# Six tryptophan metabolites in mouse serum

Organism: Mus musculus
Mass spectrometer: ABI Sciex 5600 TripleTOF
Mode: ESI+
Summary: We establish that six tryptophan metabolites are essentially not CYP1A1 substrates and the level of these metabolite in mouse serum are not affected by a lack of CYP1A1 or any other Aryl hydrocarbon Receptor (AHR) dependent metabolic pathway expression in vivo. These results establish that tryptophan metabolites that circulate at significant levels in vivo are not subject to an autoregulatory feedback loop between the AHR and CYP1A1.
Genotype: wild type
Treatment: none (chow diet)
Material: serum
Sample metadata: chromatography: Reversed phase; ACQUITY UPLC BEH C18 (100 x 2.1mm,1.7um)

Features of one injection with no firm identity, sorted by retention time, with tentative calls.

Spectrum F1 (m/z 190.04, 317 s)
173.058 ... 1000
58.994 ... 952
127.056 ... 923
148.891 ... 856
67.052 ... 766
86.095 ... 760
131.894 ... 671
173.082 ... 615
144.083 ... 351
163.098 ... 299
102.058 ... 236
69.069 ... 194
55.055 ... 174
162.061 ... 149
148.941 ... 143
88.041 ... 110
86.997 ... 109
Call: Likely inorganic or metal-containing ion. This scan alone may not settle the call.

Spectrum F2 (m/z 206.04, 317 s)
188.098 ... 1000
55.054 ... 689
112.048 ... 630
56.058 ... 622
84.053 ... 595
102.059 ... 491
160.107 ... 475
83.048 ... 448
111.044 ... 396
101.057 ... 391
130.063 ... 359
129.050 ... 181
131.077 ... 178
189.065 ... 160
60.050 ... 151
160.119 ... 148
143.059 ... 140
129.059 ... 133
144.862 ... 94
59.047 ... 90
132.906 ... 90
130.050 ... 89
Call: Low-mass fragments fit 55.054 C4H7+.

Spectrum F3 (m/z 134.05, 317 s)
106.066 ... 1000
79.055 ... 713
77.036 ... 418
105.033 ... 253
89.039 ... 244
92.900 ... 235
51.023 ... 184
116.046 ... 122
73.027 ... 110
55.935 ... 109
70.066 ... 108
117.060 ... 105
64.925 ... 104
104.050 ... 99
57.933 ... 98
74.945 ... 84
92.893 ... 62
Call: Likely inorganic or metal-containing ion. This scan alone may not settle the call.

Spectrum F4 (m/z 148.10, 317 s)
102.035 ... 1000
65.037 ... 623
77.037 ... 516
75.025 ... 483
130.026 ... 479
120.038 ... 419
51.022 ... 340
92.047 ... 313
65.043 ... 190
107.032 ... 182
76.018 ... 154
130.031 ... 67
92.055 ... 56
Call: Likely inorganic or metal-containing ion. This scan alone may not settle the call.

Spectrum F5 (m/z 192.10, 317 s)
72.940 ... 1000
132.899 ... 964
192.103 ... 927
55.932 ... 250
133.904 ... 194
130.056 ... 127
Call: Likely inorganic or metal-containing ion. This scan alone may not settle the call.

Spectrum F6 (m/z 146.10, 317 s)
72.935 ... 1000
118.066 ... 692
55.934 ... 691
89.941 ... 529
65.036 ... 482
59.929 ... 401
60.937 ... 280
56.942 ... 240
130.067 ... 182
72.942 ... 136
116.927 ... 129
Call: Likely inorganic or metal-containing ion. This scan alone may not settle the call.

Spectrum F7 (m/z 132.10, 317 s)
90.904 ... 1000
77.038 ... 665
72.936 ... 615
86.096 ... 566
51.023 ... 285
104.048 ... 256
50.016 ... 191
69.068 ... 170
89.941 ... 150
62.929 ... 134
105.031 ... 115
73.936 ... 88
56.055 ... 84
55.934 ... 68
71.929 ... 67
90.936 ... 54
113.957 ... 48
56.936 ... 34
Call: Not annotated. The spectrum may be mixed.

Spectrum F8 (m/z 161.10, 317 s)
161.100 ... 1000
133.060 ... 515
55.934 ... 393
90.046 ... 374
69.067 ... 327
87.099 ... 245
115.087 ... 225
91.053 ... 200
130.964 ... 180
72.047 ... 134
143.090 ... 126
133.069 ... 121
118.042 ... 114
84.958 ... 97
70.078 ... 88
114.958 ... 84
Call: Likely inorganic or metal-containing ion. This scan alone may not settle the call.
